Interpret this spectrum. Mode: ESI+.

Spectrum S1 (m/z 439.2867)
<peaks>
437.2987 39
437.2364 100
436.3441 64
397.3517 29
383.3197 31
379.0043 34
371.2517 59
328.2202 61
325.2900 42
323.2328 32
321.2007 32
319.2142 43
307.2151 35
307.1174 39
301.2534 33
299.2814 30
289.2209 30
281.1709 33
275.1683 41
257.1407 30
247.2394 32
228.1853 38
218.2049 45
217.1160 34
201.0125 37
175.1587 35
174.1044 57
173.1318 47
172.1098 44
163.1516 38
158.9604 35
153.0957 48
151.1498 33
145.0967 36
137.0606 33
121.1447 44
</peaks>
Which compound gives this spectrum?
Tentative composition C29H35N4+. tR 9.1 min.

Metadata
Species: Cyanobacteria
MS platform: maXis
Preparation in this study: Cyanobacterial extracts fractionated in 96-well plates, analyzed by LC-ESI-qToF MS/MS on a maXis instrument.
Sample: method: LC-ESI-qToF MS/MS, maXis
Data set: Cyanobacteria
